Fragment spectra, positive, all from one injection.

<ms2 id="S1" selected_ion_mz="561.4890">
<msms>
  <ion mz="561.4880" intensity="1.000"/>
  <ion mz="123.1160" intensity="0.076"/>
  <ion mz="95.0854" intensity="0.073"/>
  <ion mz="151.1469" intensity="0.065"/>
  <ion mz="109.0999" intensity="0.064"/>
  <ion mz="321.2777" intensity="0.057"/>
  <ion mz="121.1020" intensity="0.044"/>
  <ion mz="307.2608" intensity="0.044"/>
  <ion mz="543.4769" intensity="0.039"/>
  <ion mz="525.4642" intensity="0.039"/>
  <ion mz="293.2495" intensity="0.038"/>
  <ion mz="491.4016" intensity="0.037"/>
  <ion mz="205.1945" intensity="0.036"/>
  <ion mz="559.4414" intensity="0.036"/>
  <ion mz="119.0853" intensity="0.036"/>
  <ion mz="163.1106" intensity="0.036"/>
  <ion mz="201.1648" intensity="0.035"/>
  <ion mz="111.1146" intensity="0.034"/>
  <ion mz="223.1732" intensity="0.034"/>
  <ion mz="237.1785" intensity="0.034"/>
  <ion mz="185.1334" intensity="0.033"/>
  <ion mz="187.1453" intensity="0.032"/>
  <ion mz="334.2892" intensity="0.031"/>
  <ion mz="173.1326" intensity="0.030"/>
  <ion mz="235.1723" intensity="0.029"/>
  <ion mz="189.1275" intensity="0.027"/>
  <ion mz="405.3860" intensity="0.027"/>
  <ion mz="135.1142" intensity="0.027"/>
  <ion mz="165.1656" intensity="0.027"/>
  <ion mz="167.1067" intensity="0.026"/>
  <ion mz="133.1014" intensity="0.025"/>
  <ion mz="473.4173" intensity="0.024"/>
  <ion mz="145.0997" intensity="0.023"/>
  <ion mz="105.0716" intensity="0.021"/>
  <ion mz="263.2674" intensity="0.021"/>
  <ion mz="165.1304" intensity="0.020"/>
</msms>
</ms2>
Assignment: Composition C36H65O4+; not identified further. Elutes at 9.8 min.

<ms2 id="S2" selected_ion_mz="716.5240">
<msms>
  <ion mz="306.2790" intensity="1.000" ann="C20H36NO+"/>
  <ion mz="307.2849" intensity="0.244"/>
  <ion mz="308.2939" intensity="0.197" ann="C20H38NO+"/>
  <ion mz="309.2991" intensity="0.058"/>
  <ion mz="282.2764" intensity="0.057"/>
  <ion mz="350.2957" intensity="0.055"/>
  <ion mz="313.2735" intensity="0.048" ann="C19H37O3+"/>
  <ion mz="324.2924" intensity="0.042"/>
</msms>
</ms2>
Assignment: [M+H]+ of C39H74NO8P; a weak lead is LNAPE 16:0/N-18:2, CCCCCC=CCC=CCCCCCCCC(=O)NCCOP(=O)(O)OCC(O)COC(=O)CCCCCCCCCCCCCCC or something close to it. Class: Glycerophospholipids. Elutes at 9.6 min.
Ranked candidates for C39H74NO8P [M+H]+: LNAPE 16:0/N-18:2, CCCCCC=CCC=CCCCCCCCC(=O)NCCOP(=O)(O)OCC(O)COC(=O)CCCCCCCCCCCCCCC: 0.68; CCCCCC=CCC=CCCCCCCCC(=O)NCCOP(=O)(O)OCC(COCCCCCCCCCCCCCC)OC(C)=O: 0.08; CCCCCC=CCC=CCCCCCCCC(=O)NCCOP(=O)(O)OCC(COCCCCCCCCCCC(C)C)OC(=O)CC: 0.04; none of these: 0.20

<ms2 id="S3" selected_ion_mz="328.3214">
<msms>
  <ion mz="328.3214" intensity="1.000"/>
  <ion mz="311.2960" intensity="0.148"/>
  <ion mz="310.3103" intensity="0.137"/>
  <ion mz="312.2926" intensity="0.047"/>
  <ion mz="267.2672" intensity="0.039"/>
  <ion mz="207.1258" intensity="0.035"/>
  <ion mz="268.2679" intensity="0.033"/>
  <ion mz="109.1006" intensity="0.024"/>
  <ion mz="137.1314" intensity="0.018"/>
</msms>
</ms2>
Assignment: Composition C20H42NO2+; not identified further. A better scan would help confirm this. Elutes at 9.6 min.

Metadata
Species: Homo sapiens
Mass spectrometer: maXis
Study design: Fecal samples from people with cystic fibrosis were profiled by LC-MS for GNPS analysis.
Material: feces
Clinical group: cystic fibrosis
Data set: CF Fecal study
